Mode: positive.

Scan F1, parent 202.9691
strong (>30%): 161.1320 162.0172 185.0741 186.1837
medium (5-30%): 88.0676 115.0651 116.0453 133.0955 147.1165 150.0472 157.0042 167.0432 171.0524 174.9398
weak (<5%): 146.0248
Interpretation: No formula scored well. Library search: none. tR 3.4 min.

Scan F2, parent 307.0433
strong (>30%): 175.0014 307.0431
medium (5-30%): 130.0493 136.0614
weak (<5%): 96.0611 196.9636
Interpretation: Tentative composition C14H11O8+. This scan alone may not settle the call. tR 3.5 min.

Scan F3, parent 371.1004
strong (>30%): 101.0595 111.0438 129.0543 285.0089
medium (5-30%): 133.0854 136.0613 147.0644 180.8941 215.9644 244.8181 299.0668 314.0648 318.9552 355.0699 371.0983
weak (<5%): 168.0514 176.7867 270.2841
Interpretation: Likely siloxane background ion. tR 3.7 min.

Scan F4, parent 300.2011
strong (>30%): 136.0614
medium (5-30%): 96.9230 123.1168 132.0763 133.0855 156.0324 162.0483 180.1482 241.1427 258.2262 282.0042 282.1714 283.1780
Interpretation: No formula scored well. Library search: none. tR 3.9 min.

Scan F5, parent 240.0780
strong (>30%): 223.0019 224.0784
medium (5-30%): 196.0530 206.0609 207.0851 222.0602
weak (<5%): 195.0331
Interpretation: Composition C12H15ClNO2+; not identified further. This scan alone may not settle the call. Much of the strong signal is not assigned to this ion. tR 3.9 min.

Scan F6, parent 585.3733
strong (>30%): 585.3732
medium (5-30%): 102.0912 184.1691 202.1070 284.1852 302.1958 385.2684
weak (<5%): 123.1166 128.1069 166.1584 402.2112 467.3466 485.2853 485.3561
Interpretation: Ion C30H53N2O9+, likely [M+H]+ of C30H52N2O9; structure open. tR 4.0 min.
Peaks: 102.0912 C5H12NO+; 123.1166 C9H15+; 128.1069 C7H14NO+; 166.1584 C11H20N+; 184.1691 C11H22NO+; 202.1070 C9H16NO4+; 284.1852 C15H26NO4+; 302.1958 C15H28NO5+; 385.2684 C20H37N2O5+; 402.2112 C19H32NO8+; 467.3466 C26H47N2O5+; 485.2853 C24H41N2O8+; 485.3561 C26H49N2O6+; 585.3732 C30H53N2O9+ precursor

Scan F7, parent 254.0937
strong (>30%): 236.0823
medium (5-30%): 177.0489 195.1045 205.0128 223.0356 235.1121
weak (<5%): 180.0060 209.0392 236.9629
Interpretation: Ion C13H17ClNO2+, likely [M+H]+ of C13H16ClNO2; structure open. Class: Benzene and substituted derivatives. This scan alone may not settle the call. tR 4.1 min.
Possible structures for C13H16ClNO2 [M+H]+ (probability): Cyclohexanone, 2-(2-chlorophenyl)-6-hydroxy-2-(methylamino), CNC1(c2ccccc2Cl)CCCC(O)C1=O, p=0.34; CNC1(c2ccccc2Cl)CCC(O)CC1=O, p=0.10; 4-Hydroxyketamine, CNC1(c2ccccc2Cl)CC(O)CCC1=O, p=0.05; not listed, p=0.51
Peaks: 236.0823 C13H15ClNO+ (H2O lost)

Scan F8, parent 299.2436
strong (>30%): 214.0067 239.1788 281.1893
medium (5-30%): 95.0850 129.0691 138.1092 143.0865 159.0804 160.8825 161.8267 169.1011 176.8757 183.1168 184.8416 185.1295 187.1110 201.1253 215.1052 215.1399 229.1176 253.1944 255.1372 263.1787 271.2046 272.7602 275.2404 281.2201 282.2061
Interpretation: By mass alone: 95.0850 C7H11+. No formula scored well. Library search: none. tR 4.1 min.

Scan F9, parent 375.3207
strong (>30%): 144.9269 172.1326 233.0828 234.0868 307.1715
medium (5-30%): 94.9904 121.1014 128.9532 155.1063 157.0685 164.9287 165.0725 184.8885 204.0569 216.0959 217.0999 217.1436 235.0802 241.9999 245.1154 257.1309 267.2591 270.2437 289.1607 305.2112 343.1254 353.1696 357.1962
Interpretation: By mass alone: 155.1063 C9H15O2+, 121.1014 C9H13+. No formula scored well. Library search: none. tR 4.5 min.

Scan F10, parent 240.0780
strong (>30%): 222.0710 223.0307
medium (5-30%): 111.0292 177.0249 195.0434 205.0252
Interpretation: Composition C12H15ClNO2+; not identified further. This scan alone may not settle the call. Much of the strong signal is not assigned to this ion. tR 4.5 min.

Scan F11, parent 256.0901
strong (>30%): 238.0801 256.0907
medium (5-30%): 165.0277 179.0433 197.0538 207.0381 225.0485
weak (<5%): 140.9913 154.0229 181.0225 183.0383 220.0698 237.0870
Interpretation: Losses from the precursor: H2O to 238.0801, CH5N to 225.0485, 2 H2O to 220.0698, C3H9NO2 to 165.0277. No formula scored well. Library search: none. tR 4.6 min.

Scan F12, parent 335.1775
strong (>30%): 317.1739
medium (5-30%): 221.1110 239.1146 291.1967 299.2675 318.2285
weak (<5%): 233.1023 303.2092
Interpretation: Composition C18H27N2O2S+; not identified further. This scan alone may not settle the call. tR 4.7 min.

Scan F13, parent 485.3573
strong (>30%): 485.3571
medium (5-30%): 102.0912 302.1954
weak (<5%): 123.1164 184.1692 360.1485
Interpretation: [M+H]+ of C26H48N2O6, probably CC1(C)CC(OC(=O)CCC(=O)OC2CC(C)(C)N(CCO)C(C)(C)C2)CC(C)(C)N1CCO. Class: Piperidines. tR 4.9 min.
Possible structures for C26H48N2O6 [M+H]+ (probability): CC1(C)CC(OC(=O)CCC(=O)OC2CC(C)(C)N(CCO)C(C)(C)C2)CC(C)(C)N1CCO, p=0.71; CCON1C(C)(C)CC(OC(=O)CCC(=O)OC2CC(C)(C)N(OCC)C(C)(C)C2)CC1(C)C, p=0.04; not listed, p=0.25
Peaks: 102.0912 C5H12NO+; 123.1164 C9H15+; 184.1692 C11H22NO+; 302.1954 C15H28NO5+; 485.3571 C26H49N2O6+ precursor

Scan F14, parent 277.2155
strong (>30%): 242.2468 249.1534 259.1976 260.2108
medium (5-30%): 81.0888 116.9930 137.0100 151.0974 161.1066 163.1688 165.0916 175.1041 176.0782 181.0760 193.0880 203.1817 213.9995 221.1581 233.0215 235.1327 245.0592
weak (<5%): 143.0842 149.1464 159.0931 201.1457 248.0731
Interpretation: Composition C18H29O2+; not identified further. This scan alone may not settle the call. Much of the strong signal is not assigned to this ion. tR 5.0 min.

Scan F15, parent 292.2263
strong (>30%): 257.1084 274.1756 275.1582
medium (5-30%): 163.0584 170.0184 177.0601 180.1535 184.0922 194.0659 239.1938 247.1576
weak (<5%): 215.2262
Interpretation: Tentative composition C18H30NO2+. Much of the strong signal is not assigned to this ion. tR 5.0 min.

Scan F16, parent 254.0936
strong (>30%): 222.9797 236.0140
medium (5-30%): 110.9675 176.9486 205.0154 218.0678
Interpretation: Composition C13H17ClNO2+; not identified further. This scan alone may not settle the call. Much of the strong signal is not assigned to this ion. tR 5.1 min.

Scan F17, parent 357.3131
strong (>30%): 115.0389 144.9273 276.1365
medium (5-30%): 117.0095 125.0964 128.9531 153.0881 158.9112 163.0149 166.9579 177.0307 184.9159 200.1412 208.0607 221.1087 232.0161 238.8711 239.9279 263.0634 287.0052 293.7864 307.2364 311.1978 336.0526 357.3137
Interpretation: By mass alone: 125.0964 C8H13O+, 115.0389 C5H7O3+. No formula scored well. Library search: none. tR 5.1 min.

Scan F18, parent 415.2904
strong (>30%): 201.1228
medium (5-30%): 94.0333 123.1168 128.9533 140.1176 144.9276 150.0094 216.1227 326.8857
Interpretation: By mass alone: 140.1176 C7H14N3+, 123.1168 C9H15+. Tentative formulas, best first: C20H39N4O5+ (66% of fragment height). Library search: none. tR 5.2 min.

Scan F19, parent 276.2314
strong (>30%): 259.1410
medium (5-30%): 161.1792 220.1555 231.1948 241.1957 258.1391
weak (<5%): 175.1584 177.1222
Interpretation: Composition C18H30NO+; not identified further. This scan alone may not settle the call. Much of the strong signal is not assigned to this ion. tR 5.3 min.

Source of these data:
Organism: Mus musculus
Acquired on: LTQ Orbitrap Velos
Study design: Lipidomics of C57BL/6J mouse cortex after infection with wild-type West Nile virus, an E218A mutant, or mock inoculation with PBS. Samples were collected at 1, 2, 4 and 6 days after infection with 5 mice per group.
Extract: MPLEx chloroform/methanol, lipid phase
Treatment: wild-type West Nile virus
Material: brain cortex
Method: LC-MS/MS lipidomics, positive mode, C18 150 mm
Strain: C57BL/6J
Time: 1 days
Project: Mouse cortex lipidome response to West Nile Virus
